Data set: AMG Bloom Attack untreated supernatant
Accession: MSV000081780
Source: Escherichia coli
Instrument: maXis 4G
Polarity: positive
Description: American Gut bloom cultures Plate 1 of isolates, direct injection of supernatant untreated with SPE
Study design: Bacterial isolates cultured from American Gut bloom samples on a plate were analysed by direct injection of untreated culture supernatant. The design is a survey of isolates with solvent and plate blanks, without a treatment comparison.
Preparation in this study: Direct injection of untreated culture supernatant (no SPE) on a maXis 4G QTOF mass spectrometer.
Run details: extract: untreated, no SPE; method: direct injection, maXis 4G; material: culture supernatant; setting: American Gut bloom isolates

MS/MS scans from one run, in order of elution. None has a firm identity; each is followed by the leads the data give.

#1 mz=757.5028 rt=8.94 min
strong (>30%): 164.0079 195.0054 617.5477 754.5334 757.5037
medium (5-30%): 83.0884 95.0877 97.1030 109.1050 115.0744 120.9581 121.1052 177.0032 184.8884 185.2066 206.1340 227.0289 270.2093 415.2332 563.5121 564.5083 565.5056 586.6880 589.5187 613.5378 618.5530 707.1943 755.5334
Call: Ion formula probably C39H75NaO10P+.

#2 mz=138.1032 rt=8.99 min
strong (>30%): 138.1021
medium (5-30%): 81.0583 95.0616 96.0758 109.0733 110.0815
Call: [M+H]+ of C7H11N3; best candidate, uncertain: 5-[(2R,3S)-2-methylazetidin-3-yl]-1H-imidazole, CC1NCC1c1cnc[nH]1.

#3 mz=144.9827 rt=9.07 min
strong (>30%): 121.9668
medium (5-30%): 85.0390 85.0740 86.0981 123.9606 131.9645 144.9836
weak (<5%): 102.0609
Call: Likely inorganic or metal-containing ion.

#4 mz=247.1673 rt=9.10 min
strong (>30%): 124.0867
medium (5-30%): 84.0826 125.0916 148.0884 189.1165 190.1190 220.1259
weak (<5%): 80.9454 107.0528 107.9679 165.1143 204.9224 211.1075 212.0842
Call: Ion formula probably C12H19N6+. A better scan would help confirm this.

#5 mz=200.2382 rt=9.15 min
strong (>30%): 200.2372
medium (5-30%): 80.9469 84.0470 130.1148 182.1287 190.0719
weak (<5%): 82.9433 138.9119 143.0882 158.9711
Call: Ion formula probably C13H30N+.

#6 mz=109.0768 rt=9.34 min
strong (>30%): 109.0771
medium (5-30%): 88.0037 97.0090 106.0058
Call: Ion formula probably C6H9N2+. A better scan would help confirm this.

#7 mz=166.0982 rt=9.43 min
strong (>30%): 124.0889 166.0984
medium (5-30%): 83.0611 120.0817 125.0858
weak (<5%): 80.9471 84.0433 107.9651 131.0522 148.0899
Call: Neutral losses: C2H2O to 124.0889. Composition C8H12N3O+; not identified further. A better scan would help confirm this.

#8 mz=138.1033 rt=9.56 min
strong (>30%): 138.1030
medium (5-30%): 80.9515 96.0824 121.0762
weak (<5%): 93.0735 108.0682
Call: Neutral losses: NH3 to 121.0762. Likely formula C7H11N3 ([M+H]+, ion C7H12N3+).

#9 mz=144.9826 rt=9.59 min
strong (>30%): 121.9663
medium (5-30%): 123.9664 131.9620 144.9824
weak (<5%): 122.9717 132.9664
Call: Likely inorganic or metal-containing ion.

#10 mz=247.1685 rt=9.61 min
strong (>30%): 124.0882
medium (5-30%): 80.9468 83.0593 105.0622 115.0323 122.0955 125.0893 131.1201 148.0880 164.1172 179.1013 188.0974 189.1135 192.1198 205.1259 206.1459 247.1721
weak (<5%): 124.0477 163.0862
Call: Composition C12H19N6+; not identified further. A better scan would help confirm this.

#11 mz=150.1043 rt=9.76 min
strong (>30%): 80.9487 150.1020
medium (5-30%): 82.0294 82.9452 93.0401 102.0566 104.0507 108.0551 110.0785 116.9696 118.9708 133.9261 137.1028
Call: Fragments with one fitting formula: 104.0507 C7H6N+.

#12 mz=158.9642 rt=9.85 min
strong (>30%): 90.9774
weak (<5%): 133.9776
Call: Reads as salt cluster ion (C2H2O4Na3+). A better scan would help confirm this.

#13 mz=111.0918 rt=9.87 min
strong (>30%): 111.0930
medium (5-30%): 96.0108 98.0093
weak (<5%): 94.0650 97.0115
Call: Neutral losses: NH3 to 94.0650. Ion formula probably C6H11N2+.

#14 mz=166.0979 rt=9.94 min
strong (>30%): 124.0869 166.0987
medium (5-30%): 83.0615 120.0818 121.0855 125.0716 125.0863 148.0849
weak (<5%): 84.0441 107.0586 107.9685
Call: Neutral losses: C2H2O to 124.0869. Likely formula C8H11N3O ([M+H]+, ion C8H12N3O+). A better scan would help confirm this.
Ranked candidates for C8H11N3O [M+H]+: 0.10 N-(2,4-diaminophenyl)acetamide, CC(=O)Nc1ccc(N)cc1N; 0.90 other

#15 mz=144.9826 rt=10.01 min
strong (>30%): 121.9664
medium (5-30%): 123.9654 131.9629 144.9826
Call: Likely inorganic or metal-containing ion.

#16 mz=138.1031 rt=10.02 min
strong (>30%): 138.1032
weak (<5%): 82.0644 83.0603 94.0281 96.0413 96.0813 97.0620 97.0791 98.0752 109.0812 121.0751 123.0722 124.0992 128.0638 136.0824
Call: Composition C7H12N3+; not identified further.

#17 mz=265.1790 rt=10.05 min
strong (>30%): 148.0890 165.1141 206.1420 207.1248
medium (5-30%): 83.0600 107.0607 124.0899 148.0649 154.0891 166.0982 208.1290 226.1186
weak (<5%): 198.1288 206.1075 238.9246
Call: Not annotated.

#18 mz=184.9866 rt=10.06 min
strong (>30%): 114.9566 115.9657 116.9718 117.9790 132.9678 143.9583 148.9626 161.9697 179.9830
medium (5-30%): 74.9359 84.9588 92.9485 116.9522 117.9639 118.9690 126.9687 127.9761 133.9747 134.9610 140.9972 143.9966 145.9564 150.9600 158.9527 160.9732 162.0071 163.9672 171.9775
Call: Likely inorganic or metal-containing ion.

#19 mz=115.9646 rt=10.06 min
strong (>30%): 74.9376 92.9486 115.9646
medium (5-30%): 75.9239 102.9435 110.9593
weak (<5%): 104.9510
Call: Likely inorganic or metal-containing ion.
